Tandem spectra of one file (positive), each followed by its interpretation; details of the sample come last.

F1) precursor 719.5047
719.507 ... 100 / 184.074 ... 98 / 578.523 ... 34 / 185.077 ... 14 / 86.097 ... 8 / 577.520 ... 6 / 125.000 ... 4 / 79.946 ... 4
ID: Probably PS 32:0, C38H74NO10P, as [M+H-H2O]+. The selected precursor is its M+1 isotope peak. Confidence 0.84.

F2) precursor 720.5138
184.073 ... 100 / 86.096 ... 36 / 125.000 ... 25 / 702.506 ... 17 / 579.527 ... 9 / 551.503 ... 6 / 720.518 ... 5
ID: Tentatively the lipid PC 30:1;O (C38H75NO9P, [M]+). Confidence 0.86.
Assigned peaks: 86.096 = C5H12N+; 125.000 = C2H6O4P+; 184.073 = C5H15NO4P+; 551.503 = C35H67O4+; 702.506 = C38H73NO8P+ (loss of H2O); 720.518 = C38H75NO9P+ precursor

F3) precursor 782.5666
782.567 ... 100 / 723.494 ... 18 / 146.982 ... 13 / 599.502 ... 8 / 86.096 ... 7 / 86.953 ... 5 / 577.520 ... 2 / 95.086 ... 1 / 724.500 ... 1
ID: Ion formula probably C42H82NNaO8P+. Confidence 0.85.
Assigned peaks: 86.096 = C5H12N+; 95.086 = C7H11+; 146.982 = C2H5NaO4P+; 577.520 = C37H69O4+; 599.502 = C37H68NaO4+; 723.494 = C39H73NaO8P+ (loss of C3H9N); 782.567 = C42H82NNaO8P+ precursor

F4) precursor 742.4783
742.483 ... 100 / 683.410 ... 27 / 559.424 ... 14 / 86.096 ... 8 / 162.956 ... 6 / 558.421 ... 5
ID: Ion formula probably C38H72NNaO9P+. The selected precursor is its M+2 isotope peak. Confidence 0.64.

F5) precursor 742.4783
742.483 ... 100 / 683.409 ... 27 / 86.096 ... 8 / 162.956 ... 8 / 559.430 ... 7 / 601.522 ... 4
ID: Ion formula probably C38H72NNaO9P+. The selected precursor is its M+2 isotope peak.

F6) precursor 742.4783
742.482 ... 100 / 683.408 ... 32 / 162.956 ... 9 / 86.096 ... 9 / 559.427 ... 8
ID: Ion formula probably C38H72NNaO9P+. The selected precursor is its M+2 isotope peak.

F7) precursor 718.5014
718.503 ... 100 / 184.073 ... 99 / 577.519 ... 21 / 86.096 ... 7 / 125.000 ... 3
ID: C38H73NO9P+; most likely C38H74NO10P as [M+H-H2O]+. No structure assigned. A better scan would help confirm this. Confidence 0.84.
Assigned peaks: 86.096 = C5H12N+; 184.073 = C5H15NO4P+; 577.519 = C37H69O4+; 718.503 = C38H73NO9P+ precursor

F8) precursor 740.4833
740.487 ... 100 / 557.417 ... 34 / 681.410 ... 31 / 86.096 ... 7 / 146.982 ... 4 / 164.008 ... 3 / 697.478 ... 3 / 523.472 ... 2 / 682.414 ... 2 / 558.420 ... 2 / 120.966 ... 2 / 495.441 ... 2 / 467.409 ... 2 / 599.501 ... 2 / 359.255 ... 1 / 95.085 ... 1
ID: Tentatively the lipid PC 30:2;O (C38H72NO9P, [M+Na]+). Confidence 0.86.
Assigned peaks: 86.096 = C5H12N+; 146.982 = C2H5NaO4P+; 164.008 = C2H8NNaO4P+; 467.409 = C29H55O4+; 495.441 = C31H59O4+; 523.472 = C33H63O4+; 599.501 = C37H68NaO4+; 681.410 = C35H63NaO9P+ (loss of C3H9N); 697.478 = C37H71NaO8P+ (loss of HNCO); 740.487 = C38H72NNaO9P+ precursor

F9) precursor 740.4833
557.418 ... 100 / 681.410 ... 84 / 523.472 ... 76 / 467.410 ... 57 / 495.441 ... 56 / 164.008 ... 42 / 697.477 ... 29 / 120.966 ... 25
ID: Tentatively the lipid PC 30:2;O (C38H72NO9P, [M+Na]+). A better scan would help confirm this. Confidence 0.81.
Assigned peaks: 164.008 = C2H8NNaO4P+; 467.410 = C29H55O4+; 495.441 = C31H59O4+; 523.472 = C33H63O4+; 681.410 = C35H63NaO9P+ (loss of C3H9N); 697.477 = C37H71NaO8P+ (loss of HNCO)

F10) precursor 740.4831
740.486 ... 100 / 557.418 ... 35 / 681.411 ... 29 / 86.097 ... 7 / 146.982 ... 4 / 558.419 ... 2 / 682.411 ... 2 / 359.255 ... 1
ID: Tentatively the lipid PC 30:2;O (C38H72NO9P, [M+Na]+). Confidence 0.87.
Assigned peaks: 86.097 = C5H12N+; 146.982 = C2H5NaO4P+; 681.411 = C35H63NaO9P+ (loss of C3H9N); 740.486 = C38H72NNaO9P+ precursor

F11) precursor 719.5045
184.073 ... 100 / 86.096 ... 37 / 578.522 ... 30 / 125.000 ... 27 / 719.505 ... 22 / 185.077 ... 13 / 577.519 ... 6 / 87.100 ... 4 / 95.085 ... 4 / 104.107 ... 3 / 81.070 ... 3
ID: Probably PS 32:0, C38H74NO10P, as [M+H-H2O]+. The selected precursor is its M+1 isotope peak. Confidence 0.84.

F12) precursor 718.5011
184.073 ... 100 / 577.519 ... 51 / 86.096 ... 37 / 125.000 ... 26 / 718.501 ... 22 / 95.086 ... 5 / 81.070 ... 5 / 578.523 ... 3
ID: C38H73NO9P+; most likely C38H74NO10P as [M+H-H2O]+. No structure assigned. Confidence 0.90.
Assigned peaks: 81.070 = C6H9+; 86.096 = C5H12N+; 95.086 = C7H11+; 125.000 = C2H6O4P+; 184.073 = C5H15NO4P+; 577.519 = C37H69O4+; 718.501 = C38H73NO9P+ precursor

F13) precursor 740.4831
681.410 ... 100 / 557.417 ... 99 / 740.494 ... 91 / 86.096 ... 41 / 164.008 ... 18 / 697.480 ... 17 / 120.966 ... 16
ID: Tentatively the lipid PC 30:2;O (C38H72NO9P, [M+Na]+). Confidence 0.86.
Assigned peaks: 86.096 = C5H12N+; 164.008 = C2H8NNaO4P+; 681.410 = C35H63NaO9P+ (loss of C3H9N); 697.480 = C37H71NaO8P+ (loss of HNCO)

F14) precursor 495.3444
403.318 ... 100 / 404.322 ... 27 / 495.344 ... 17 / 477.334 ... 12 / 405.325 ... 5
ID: Ion formula probably C30H48NaO4+. Confidence 0.53.
Assigned peaks: 403.318 = C24H44NaO3+ (loss of C6H4O); 477.334 = C30H46NaO3+ (loss of H2O); 495.344 = C30H48NaO4+ precursor

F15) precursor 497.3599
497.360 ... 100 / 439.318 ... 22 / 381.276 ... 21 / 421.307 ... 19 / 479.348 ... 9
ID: Ion formula probably C30H50NaO4+. Confidence 0.64.
Assigned peaks: 381.276 = C24H38NaO2+; 421.307 = C27H42NaO2+ (loss of C3H8O2); 439.318 = C27H44NaO3+ (loss of C3H6O); 479.348 = C30H48NaO3+ (loss of H2O); 497.360 = C30H50NaO4+ precursor
